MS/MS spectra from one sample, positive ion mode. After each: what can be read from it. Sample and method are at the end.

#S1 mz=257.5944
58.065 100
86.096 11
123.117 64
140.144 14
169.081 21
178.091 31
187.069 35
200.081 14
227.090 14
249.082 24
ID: No confident match or formula.

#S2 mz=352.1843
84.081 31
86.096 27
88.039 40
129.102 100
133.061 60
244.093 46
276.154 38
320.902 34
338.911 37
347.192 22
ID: Candidate ion formulas, none certain: C15H27N3NaO5+ (65% of fragment height). By mass alone: 129.102 C6H13N2O+, 88.039 C3H6NO2+, 86.096 C5H12N+, 84.081 C5H10N+. Commonly read as 86.096 (leucine or isoleucine immonium), 84.081 (lysine or pipecolate immonium), though other structures fit.

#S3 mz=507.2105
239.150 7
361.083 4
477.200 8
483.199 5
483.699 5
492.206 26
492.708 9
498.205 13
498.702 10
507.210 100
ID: Neutral losses: CH2O to 477.200.

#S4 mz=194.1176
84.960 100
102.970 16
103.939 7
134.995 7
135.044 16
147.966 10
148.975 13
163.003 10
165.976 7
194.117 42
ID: Best ion formula, uncertain: C11H16NO2+. This spectrum alone may not be enough to confirm it. Some main peaks are unassigned, so the spectrum may be mixed.

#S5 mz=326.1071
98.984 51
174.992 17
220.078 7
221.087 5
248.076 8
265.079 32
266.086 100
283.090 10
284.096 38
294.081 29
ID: Neutral losses: CH4O to 294.081, C2H2O to 284.096, C2H4O2 to 266.086.

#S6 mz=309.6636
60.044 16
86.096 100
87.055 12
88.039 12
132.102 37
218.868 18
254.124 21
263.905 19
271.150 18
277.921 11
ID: By mass alone: 88.039 C3H6NO2+, 87.055 C3H7N2O+, 86.096 C5H12N+, 60.044 C2H6NO+. Commonly read as 86.096 (leucine or isoleucine immonium), though other structures fit.

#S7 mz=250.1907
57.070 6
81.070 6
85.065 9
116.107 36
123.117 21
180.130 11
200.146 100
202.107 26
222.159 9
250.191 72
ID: By mass alone: 123.117 C9H15+, 116.107 C6H14NO+, 85.065 C5H9O+, 81.070 C6H9+, 57.070 C4H9+.

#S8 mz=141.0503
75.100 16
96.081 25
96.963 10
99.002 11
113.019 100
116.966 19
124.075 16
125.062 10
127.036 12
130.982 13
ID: Neutral losses: C2H4 to 113.019, C3H6 to 99.002.

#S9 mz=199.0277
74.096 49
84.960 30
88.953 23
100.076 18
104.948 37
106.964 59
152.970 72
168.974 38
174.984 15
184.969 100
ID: Likely inorganic or metal-containing ion. Confidence 0.80.

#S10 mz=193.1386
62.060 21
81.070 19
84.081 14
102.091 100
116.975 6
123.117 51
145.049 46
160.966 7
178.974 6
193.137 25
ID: By mass alone: 102.091 C5H12NO+, 62.060 C2H8NO+.

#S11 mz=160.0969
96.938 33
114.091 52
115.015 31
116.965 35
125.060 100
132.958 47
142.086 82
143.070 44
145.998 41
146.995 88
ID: Ion formula C7H14NO3+; adduct and structure open. Some main peaks are unassigned, so the spectrum may be mixed.

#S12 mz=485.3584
81.070 3
84.081 5 C5H10N+ tetrahydropyridinium (piperidine type)
102.091 100 C5H12NO+
103.095 3
123.117 10 C9H15+
128.107 6 C7H14NO+
184.169 6 C11H22NO+
302.196 13 C15H28NO5+ loss of C11H21NO
485.358 91 C26H49N2O6+ precursor
ID: Likely CC1(C)CC(OC(=O)CCC(=O)OC2CC(C)(C)N(CCO)C(C)(C)C2)CC(C)(C)N1CCO (C26H48N2O6, [M+H]+). Likely class: Piperidines. Confidence 0.72.
Possible structures for C26H48N2O6 [M+H]+ (probability): CC1(C)CC(OC(=O)CCC(=O)OC2CC(C)(C)N(CCO)C(C)(C)C2)CC(C)(C)N1CCO (0.72); CCON1C(C)(C)CC(OC(=O)CCC(=O)OC2CC(C)(C)N(OCC)C(C)(C)C2)CC1(C)C (0.04); something else (0.24)

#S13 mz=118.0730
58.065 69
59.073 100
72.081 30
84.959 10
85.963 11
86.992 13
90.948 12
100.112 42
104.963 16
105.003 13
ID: By mass alone: 72.081 C4H10N+, 58.065 C3H8N+.

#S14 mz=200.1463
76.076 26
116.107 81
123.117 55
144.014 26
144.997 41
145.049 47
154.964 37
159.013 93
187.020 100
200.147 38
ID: By mass alone: 123.117 C9H15+.

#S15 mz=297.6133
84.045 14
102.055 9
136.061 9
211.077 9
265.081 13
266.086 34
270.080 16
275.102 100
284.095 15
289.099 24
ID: By mass alone: 84.045 C4H6NO+.

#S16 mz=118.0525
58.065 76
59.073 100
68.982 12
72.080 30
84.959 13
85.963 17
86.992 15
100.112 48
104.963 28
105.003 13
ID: Unknown.

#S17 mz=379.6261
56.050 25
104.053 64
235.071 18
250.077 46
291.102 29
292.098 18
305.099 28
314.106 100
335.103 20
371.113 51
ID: By mass alone: 56.050 C3H6N+.

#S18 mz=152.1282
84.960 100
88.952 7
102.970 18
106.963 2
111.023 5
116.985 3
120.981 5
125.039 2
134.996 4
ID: Best ion formula, uncertain: C6H18NO3+. This spectrum alone may not be enough to confirm it. Some main peaks are unassigned, so the spectrum may be mixed.

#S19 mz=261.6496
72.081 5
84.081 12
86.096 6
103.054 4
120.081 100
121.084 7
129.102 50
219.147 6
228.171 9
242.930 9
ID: No annotation.

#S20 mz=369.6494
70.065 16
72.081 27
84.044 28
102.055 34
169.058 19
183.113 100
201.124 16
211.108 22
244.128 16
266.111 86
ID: By mass alone: 102.055 C4H8NO2+, 84.044 C4H6NO+, 72.081 C4H10N+, 70.065 C4H8N+. Commonly read as 84.044 (glutamate or glutamine fragment), 70.065 (proline immonium), though other structures fit.

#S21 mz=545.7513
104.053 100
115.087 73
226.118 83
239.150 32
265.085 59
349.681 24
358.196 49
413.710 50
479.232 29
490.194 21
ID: Neutral losses: C5H8O4 to 413.710. By mass alone: 115.087 C5H11N2O+.

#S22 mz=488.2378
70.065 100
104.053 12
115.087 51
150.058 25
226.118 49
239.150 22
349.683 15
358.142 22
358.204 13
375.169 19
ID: By mass alone: 115.087 C5H11N2O+, 70.065 C4H8N+. Commonly read as 70.065 (proline immonium), though other structures fit.

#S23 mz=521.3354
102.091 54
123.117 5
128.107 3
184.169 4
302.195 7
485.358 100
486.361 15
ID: Neutral losses: HCl to 485.358. By mass alone: 123.117 C9H15+, 102.091 C5H12NO+.

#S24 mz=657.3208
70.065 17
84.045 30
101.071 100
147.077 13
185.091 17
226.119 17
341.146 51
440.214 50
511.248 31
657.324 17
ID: By mass alone: 101.071 C4H9N2O+, 84.045 C4H6NO+, 70.065 C4H8N+. Commonly read as 84.045 (glutamate or glutamine fragment), 70.065 (proline immonium), though other structures fit.

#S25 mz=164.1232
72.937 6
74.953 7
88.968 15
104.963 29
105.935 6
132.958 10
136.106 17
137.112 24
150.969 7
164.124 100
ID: Likely inorganic or metal-containing ion. Confidence 0.80.

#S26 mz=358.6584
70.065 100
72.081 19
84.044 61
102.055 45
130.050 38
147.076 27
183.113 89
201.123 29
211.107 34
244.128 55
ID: By mass alone: 147.076 C5H11N2O3+, 130.050 C5H8NO3+, 102.055 C4H8NO2+, 84.044 C4H6NO+, 72.081 C4H10N+, 70.065 C4H8N+. Commonly read as 84.044 (glutamate or glutamine fragment), 70.065 (proline immonium), though other structures fit.

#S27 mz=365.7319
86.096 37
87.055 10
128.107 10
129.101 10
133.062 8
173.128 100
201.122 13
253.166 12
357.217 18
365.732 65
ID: By mass alone: 128.107 C7H14NO+, 87.055 C3H7N2O+, 86.096 C5H12N+. Commonly read as 86.096 (leucine or isoleucine immonium), though other structures fit.

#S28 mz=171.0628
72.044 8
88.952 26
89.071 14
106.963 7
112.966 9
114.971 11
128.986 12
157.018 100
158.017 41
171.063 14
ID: Best ion formula, uncertain: C6H12NaO4+. This spectrum alone may not be enough to confirm it. Some main peaks are unassigned, so the spectrum may be mixed.

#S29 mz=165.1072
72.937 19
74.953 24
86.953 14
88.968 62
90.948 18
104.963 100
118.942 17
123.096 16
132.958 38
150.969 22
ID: Likely inorganic or metal-containing ion. Confidence 0.80.

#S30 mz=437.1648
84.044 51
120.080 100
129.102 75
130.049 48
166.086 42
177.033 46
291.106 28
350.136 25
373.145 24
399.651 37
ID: Neutral losses: C6H10O4 to 291.106. By mass alone: 130.049 C5H8NO3+, 129.102 C6H13N2O+, 120.080 C8H10N+, 84.044 C4H6NO+. Commonly read as 120.080 (phenylalanine immonium), 84.044 (glutamate or glutamine fragment), though other structures fit.
